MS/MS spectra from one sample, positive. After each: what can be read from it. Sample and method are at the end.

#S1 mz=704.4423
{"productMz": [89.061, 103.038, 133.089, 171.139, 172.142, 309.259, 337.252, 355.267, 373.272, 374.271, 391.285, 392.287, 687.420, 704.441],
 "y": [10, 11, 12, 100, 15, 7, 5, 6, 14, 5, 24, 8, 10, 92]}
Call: Ion formula C32H66NO15+; adduct and structure open. A better scan would help confirm this. Eluted at 5.0 min.

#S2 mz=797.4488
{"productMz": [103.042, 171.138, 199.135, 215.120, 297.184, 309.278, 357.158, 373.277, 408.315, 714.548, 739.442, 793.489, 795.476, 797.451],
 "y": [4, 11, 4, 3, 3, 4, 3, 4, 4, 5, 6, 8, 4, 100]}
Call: Ion formula C36H70NaO17+; adduct and structure open. This ion alone may not settle the call. Eluted at 5.1 min.

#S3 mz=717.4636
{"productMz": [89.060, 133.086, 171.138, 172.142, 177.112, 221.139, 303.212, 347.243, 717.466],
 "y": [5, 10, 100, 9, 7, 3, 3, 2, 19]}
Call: [M+H]+ of C34H68O15, probably CCCCCCCC(=O)OCCOCCOCCOCCOCCOCCOCCOCCOCCOCCOCCOCCOCCO. Confidence 0.75. Eluted at 5.0 min.
Possible structures for C34H68O15 [M+H]+ (probability): CCCCCCCC(=O)OCCOCCOCCOCCOCCOCCOCCOCCOCCOCCOCCOCCOCCO 0.75 | other 0.25
Fragment ions: 89.060: C4H9O2+ | 171.138: C10H19O2+ | 717.466: precursor

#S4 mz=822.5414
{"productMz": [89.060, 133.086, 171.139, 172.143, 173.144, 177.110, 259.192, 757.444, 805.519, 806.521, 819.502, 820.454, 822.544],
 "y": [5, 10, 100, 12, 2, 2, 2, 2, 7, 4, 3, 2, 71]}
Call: Tentative composition C38H80NO17+. This ion alone may not settle the call. Eluted at 5.1 min.

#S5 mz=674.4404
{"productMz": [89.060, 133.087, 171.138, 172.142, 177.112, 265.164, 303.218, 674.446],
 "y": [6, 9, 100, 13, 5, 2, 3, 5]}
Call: Fragments with one fitting formula: 171.138 C10H19O2+, 89.060 C4H9O2+. No confident formula. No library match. Eluted at 5.0 min.

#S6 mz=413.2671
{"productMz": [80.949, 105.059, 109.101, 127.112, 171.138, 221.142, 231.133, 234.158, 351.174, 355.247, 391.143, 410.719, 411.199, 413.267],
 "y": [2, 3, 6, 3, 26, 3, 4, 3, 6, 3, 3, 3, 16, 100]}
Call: Tentative composition C24H38NaO4+. A better scan would help confirm this. Eluted at 5.1 min.

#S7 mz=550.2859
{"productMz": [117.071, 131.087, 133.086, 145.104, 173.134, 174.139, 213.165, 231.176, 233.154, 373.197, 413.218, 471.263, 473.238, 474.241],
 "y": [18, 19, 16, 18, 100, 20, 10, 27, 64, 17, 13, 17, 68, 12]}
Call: Tentative composition C25H44NO12+. A better scan would help confirm this. Eluted at 5.1 min.

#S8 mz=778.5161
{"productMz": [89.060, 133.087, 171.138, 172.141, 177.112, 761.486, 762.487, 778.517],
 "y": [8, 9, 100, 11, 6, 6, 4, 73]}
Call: [M+NH4]+ of C36H72O16, probably CCCCCCCC(=O)OCCOCCOCCOCCOCCOCCOCCOCCOCCOCCOCCOCCOCCOCCO. Class: Fatty Acyls. Confidence 0.72. Eluted at 5.0 min.
Possible structures for C36H72O16 [M+NH4]+ (probability): CCCCCCCC(=O)OCCOCCOCCOCCOCCOCCOCCOCCOCCOCCOCCOCCOCCOCCO 0.72 | CCCCC(CC)C(=O)OCCOCCOCCOCCOCCOCCOCCOCCOCCOCCOCCOCCOCCOCCO 0.04 | other 0.24
Fragment ions: 89.060: C4H9O2+ | 171.138: C10H19O2+ | 761.486: C36H73O16+ loss of NH3 | 778.517: precursor

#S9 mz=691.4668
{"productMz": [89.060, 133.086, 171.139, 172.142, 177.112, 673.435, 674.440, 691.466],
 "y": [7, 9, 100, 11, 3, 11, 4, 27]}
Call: [M+NH4]+ of C32H64O14, probably CCCCCCCC(=O)OCCOCCOCCOCCOCCOCCOCCOCCOCCOCCOCCOCCO. Class: Fatty Acyls. The selected precursor is its M+1 isotope peak. Confidence 0.71. Eluted at 5.0 min.

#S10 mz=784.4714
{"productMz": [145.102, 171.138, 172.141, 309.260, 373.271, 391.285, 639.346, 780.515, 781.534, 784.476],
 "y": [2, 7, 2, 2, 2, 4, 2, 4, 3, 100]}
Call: Tentative composition C36H72NaO16+. The selected precursor is its M+1 isotope peak. Eluted at 5.0 min.

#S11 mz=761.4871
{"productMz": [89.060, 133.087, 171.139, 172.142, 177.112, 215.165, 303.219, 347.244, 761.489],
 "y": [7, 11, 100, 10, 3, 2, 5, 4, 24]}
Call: [M+H]+ of C36H72O16; best candidate, uncertain: CCCCCCCC(=O)OCCOCCOCCOCCOCCOCCOCCOCCOCCOCCOCCOCCOCCOCCO. Class: Fatty Acyls. Confidence 0.70. Eluted at 5.0 min.
Possible structures for C36H72O16 [M+H]+ (probability): CCCCCCCC(=O)OCCOCCOCCOCCOCCOCCOCCOCCOCCOCCOCCOCCOCCOCCO 0.70 | CCCCC(CC)C(=O)OCCOCCOCCOCCOCCOCCOCCOCCOCCOCCOCCOCCOCCOCCO 0.06 | other 0.24
Fragment ions: 89.060: C4H9O2+ | 171.139: C10H19O2+ | 761.489: precursor

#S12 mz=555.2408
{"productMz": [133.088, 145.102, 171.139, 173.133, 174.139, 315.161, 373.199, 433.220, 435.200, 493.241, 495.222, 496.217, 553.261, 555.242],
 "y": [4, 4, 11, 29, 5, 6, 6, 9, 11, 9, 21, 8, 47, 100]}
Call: Tentative composition C25H40NaO12+. This ion alone may not settle the call. Confidence 0.69. Eluted at 5.1 min.
Fragment ions: 145.102: C11H13+ | 173.133: C13H17+ | 493.241: C24H38NaO9+ loss of CH2O3 | 495.222: C25H35O10+ loss of H5NaO2 | 555.242: precursor

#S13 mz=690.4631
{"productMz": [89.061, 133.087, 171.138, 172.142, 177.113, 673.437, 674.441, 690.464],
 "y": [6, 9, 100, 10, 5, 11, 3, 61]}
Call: [M+NH4]+ of C32H64O14, probably CCCCCCCC(=O)OCCOCCOCCOCCOCCOCCOCCOCCOCCOCCOCCOCCO. Class: Fatty Acyls. Confidence 0.78. Eluted at 5.0 min.
Possible structures for C32H64O14 [M+NH4]+ (probability): CCCCCCCC(=O)OCCOCCOCCOCCOCCOCCOCCOCCOCCOCCOCCOCCO 0.78 | other 0.22
Fragment ions: 171.138: C10H19O2+ | 673.437: C32H65O14+ loss of NH3 | 690.464: precursor

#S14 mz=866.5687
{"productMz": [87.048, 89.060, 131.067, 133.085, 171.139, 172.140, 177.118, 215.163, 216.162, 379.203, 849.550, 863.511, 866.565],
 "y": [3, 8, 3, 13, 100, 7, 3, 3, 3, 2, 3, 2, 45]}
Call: [M+NH4]+ of C40H80O18, probably CCCCCCCC(=O)OCCOCCOCCOCCOCCOCCOCCOCCOCCOCCOCCOCCOCCOCCOCCOCCO. Class: Fatty Acyls. Confidence 0.70. Eluted at 5.0 min.
Possible structures for C40H80O18 [M+NH4]+ (probability): CCCCCCCC(=O)OCCOCCOCCOCCOCCOCCOCCOCCOCCOCCOCCOCCOCCOCCOCCOCCO 0.70 | other 0.30
Fragment ions: 89.060: C4H9O2+ | 171.139: C10H19O2+ | 866.565: precursor

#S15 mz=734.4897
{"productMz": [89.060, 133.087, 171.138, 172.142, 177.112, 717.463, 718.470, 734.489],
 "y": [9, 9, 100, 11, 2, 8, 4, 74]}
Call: [M+NH4]+ of C34H68O15, probably CCCCCCCC(=O)OCCOCCOCCOCCOCCOCCOCCOCCOCCOCCOCCOCCOCCO. Class: Fatty Acyls. Confidence 0.74. Eluted at 5.0 min.
Possible structures for C34H68O15 [M+NH4]+ (probability): CCCCCCCC(=O)OCCOCCOCCOCCOCCOCCOCCOCCOCCOCCOCCOCCOCCO 0.74 | CCCCC(CC)C(=O)OCCOCCOCCOCCOCCOCCOCCOCCOCCOCCOCCOCCOCCO 0.04 | other 0.22
Fragment ions: 89.060: C4H9O2+ | 171.138: C10H19O2+ | 717.463: C34H69O15+ loss of NH3 | 734.489: precursor

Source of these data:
Sample origin: Homo sapiens
MS platform: maXis
Study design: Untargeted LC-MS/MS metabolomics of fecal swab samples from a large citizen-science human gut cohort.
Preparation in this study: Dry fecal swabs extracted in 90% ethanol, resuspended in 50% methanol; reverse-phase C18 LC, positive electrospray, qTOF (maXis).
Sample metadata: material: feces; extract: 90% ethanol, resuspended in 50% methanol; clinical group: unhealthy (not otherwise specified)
Dataset: AmericanGut3K dataset
MassIVE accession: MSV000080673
